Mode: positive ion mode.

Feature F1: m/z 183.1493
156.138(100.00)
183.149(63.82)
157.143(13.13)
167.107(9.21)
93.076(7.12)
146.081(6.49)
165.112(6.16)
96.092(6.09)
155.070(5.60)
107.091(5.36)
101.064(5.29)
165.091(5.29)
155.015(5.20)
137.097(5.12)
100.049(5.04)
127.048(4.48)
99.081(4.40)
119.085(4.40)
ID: Ion formula probably C10H19N2O+. Confidence 0.57. Elutes at 294 s.
Assigned peaks: m/z 99.081 C6H11O+ (loss of C4H8N2); m/z 119.085 C9H11+ (loss of CH8N2O); m/z 137.097 C9H13O+ (loss of CH6N2); m/z 156.138 C9H18NO+ (loss of HCN); m/z 183.149 precursor

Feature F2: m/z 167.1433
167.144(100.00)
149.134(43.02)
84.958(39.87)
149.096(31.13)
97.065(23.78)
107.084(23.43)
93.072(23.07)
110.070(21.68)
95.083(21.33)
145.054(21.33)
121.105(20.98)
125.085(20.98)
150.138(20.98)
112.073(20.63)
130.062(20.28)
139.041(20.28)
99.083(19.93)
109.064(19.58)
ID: The ion is C11H19O+. May be an in-source fragment. Elutes at 293 s.

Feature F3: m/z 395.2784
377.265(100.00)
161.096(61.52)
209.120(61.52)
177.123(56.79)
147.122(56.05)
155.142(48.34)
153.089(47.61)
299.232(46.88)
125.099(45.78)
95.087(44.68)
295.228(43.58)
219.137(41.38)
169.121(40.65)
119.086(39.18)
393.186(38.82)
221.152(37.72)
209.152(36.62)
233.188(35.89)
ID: The ion is C23H39O5+. A better scan would help confirm this. Some main peaks are unassigned, so the spectrum may be mixed. Elutes at 298 s.

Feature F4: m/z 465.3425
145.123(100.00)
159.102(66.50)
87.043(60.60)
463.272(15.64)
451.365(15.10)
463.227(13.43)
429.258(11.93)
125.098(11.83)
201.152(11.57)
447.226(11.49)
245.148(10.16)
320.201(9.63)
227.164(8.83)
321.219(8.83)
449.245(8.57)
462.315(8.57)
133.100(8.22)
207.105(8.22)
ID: Ion formula probably C24H49O8+. Confidence 0.57. Elutes at 293 s.
Assigned peaks: m/z 87.043 C4H7O2+; m/z 133.100 C10H13+; m/z 145.123 C8H17O2+; m/z 159.102 C8H15O3+; m/z 227.164 C13H23O3+

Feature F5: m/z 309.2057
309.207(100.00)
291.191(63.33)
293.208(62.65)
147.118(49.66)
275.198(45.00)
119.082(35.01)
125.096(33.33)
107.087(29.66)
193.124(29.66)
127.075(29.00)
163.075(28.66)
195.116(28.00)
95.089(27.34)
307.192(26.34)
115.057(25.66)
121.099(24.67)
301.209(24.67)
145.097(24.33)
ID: Ion formula probably C18H29O4+. Some main peaks are unassigned, so the spectrum may be mixed. Elutes at 297 s.

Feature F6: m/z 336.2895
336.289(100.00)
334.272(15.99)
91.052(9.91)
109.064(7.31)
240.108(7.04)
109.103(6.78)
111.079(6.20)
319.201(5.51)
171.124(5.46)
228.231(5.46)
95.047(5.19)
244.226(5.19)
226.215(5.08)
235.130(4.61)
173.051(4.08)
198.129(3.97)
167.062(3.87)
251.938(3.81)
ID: Ion formula probably C21H38NO2+. Elutes at 299 s.

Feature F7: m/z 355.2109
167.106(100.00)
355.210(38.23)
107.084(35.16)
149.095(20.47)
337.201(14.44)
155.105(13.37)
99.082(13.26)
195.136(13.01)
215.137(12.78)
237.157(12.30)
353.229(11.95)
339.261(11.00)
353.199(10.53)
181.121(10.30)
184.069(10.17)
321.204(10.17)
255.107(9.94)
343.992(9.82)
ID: Ion formula probably C19H31O6+. A better scan would help confirm this. Elutes at 300 s.

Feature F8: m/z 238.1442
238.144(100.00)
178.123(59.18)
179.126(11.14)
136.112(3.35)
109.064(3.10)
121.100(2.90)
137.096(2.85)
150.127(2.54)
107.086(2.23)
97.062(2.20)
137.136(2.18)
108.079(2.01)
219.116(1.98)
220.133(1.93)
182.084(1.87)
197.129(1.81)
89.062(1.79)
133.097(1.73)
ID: Ion C13H20NO3+, likely [M+H]+ of C13H19NO3; structure open. Confidence 0.71. Elutes at 289 s.
Assigned peaks: m/z 109.064 C7H9O+; m/z 121.100 C9H13+; m/z 136.112 C9H14N+; m/z 137.096 C9H13O+; m/z 150.127 C10H16N+ (loss of C3H4O3); m/z 178.123 C11H16NO+ (loss of C2H4O2); m/z 238.144 precursor

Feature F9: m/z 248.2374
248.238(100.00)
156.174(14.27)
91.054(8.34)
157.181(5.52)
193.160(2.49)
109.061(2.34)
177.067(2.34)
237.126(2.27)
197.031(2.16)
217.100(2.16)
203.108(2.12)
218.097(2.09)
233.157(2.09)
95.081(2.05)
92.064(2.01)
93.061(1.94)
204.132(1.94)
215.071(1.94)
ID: The ion is C17H30N+. Elutes at 304 s.

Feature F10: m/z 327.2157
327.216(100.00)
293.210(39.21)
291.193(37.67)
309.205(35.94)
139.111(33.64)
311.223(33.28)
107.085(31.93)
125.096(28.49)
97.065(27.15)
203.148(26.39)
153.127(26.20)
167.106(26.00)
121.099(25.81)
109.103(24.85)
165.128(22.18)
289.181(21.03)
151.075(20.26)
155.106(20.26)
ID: Ion formula probably C18H31O5+. A better scan would help confirm this. Elutes at 292 s.

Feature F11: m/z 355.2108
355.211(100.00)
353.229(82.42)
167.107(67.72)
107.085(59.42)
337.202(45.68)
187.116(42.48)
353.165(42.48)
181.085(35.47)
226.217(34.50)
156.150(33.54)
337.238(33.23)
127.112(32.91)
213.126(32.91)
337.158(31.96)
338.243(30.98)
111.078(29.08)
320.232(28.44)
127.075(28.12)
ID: Ion formula probably C19H31O6+. A better scan would help confirm this. Some main peaks are unassigned, so the spectrum may be mixed. Elutes at 298 s.

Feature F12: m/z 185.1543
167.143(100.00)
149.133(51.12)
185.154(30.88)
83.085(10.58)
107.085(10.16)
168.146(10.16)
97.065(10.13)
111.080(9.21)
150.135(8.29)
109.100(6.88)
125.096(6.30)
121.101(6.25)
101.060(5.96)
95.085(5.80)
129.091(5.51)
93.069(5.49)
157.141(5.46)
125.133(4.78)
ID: Likely delta-Undecalactone, CCCCCCC1CCCC(=O)O1 or a close isomer (C11H20O2, [M+H]+). Confidence 0.71. Elutes at 291 s.
Possible structures (probability): delta-Undecalactone, CCCCCCC1CCCC(=O)O1 as [M+H]+: 0.11; 3S-hydroxy-undecanoic acid, CCCCCCCCC(O)CC(=O)O as [M+H-H2O]+: 0.05; gamma-Undecalactone, CCCCCCCC1CCC(=O)O1 as [M+H]+: 0.05; CCCCCCC1(C)CCC(=O)O1 as [M+H]+: 0.04; other: 0.75
Assigned peaks: m/z 83.085 C6H11+; m/z 93.069 C7H9+ (loss of C4H12O2); m/z 95.085 C7H11+ (loss of C4H10O2); m/z 97.065 C6H9O+ (loss of C5H12O); m/z 101.060 C5H9O2+ (loss of C6H12); m/z 107.085 C8H11+ (loss of C3H10O2); m/z 109.100 C8H13+ (loss of C3H8O2); m/z 111.080 C7H11O+ (loss of C4H10O); m/z 121.101 C9H13+ (loss of C2H8O2); m/z 125.096 C8H13O+ (loss of C3H8O); m/z 125.133 C9H17+ (loss of C2H4O2); m/z 129.091 C7H13O2+ (loss of C4H8); m/z 149.133 C11H17+ (loss of 2 H2O); m/z 167.143 C11H19O+ (loss of H2O); m/z 185.154 precursor

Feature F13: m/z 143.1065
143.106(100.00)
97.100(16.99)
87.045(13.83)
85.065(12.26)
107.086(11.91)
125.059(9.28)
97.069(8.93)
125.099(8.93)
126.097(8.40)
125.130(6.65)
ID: Ion C8H15O2+, likely [M+H]+ of C8H14O2; structure open. Elutes at 290 s.

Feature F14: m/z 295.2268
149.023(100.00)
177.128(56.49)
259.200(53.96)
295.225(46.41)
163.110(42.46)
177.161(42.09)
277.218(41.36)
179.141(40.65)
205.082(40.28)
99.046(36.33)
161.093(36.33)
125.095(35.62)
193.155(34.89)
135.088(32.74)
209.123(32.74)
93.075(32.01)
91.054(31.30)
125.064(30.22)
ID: The ion is C18H31O3+. Some main peaks are unassigned, so the spectrum may be mixed. Elutes at 304 s.

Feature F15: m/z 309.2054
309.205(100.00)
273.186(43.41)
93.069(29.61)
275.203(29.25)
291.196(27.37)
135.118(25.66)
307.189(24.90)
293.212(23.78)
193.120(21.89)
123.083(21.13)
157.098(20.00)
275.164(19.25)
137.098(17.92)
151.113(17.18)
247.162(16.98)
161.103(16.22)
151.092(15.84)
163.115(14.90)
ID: Ion formula probably C18H29O4+. Elutes at 296 s.

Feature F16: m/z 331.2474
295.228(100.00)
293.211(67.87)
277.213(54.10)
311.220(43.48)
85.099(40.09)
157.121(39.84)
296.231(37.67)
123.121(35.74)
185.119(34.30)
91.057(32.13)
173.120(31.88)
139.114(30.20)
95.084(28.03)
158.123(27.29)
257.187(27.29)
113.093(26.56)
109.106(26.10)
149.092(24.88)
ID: Ion formula probably C18H35O5+. Elutes at 289 s.

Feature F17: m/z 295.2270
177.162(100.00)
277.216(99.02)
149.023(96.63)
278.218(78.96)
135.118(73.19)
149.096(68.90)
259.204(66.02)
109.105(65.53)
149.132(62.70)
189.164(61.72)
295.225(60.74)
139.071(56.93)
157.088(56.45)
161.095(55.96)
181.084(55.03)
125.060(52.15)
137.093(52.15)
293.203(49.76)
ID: The ion is C18H31O3+. Elutes at 303 s.

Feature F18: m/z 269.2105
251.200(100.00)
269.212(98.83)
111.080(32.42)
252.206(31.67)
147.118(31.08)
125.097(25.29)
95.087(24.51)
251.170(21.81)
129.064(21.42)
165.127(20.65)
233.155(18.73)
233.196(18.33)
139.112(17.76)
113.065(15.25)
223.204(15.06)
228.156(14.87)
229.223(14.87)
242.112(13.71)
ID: Ion formula probably C16H29O3+. Elutes at 298 s.

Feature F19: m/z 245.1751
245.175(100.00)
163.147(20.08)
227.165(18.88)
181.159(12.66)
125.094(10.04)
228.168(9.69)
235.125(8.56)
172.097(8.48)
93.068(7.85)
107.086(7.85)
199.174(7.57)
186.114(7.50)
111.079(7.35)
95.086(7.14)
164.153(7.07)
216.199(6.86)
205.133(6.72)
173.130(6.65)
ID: The ion is C13H25O4+. Elutes at 296 s.

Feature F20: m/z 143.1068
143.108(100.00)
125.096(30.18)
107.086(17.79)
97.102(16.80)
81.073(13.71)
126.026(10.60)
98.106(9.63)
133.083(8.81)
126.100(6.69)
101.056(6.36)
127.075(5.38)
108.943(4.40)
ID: The ion is C8H15O2+. A better scan would help confirm this. Elutes at 289 s.

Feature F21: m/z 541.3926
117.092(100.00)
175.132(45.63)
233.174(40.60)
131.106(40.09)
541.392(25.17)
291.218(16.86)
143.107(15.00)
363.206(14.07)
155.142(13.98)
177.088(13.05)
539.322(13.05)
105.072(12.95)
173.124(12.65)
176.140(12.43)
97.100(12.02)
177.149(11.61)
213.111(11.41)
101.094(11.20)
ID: [M+H]+ of C27H56O10; a weak lead is PPG (9), CC(O)COC(C)COC(C)COC(C)COC(C)COC(C)COC(C)COC(C)COC(C)CO or something close to it. Confidence 0.57. Elutes at 302 s.
Possible structures for C27H56O10 [M+H]+ (probability): PPG (9), CC(O)COC(C)COC(C)COC(C)COC(C)COC(C)COC(C)COC(C)COC(C)CO: 0.21; other: 0.79
Assigned peaks: m/z 97.100 C7H13+; m/z 117.092 C6H13O2+; m/z 131.106 C7H15O2+; m/z 143.107 C8H15O2+; m/z 175.132 C9H19O3+; m/z 177.149 C9H21O3+; m/z 213.111 C11H17O4+; m/z 233.174 C12H25O4+; m/z 291.218 C15H31O5+; m/z 541.392 precursor

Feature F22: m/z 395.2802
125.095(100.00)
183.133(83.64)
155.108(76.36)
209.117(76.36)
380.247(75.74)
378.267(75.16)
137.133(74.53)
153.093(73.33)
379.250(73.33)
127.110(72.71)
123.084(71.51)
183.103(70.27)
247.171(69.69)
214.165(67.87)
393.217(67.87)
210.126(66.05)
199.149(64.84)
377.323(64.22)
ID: Ion formula probably C23H39O5+. Elutes at 302 s.

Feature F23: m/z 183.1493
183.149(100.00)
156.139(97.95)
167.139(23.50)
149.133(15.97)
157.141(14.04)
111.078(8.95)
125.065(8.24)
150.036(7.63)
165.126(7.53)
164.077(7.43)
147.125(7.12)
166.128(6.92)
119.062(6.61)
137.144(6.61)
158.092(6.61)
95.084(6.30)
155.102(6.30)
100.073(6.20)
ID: Ion formula probably C10H19N2O+. Confidence 0.58. Elutes at 293 s.
Assigned peaks: m/z 95.084 C7H11+ (loss of C3H8N2O); m/z 156.139 C9H18NO+ (loss of HCN); m/z 183.149 precursor

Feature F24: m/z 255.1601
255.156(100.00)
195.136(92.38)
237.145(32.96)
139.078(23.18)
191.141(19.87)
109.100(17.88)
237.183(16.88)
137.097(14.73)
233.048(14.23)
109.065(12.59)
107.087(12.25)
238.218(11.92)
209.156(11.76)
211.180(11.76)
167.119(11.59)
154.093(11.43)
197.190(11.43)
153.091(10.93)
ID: Small ions: 137.097 C9H13O+, 109.065 C7H9O+. Elutes at 292 s.

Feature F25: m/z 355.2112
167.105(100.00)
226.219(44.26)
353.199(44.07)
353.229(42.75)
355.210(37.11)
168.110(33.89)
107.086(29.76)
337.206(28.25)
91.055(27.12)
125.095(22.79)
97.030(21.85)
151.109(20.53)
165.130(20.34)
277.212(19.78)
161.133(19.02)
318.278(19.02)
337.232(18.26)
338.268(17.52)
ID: Ion formula probably C19H31O6+. A better scan would help confirm this. Elutes at 301 s.

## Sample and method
Listed for the study as a whole: Homo sapiens, environmental samples
MS platform: maXis
Study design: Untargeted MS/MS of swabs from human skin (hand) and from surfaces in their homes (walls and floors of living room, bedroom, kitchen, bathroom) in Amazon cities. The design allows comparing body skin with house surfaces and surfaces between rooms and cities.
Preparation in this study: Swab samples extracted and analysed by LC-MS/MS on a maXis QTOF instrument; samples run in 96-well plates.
Material: house floor surface
Study: Amazon skin and environmental samples
MassIVE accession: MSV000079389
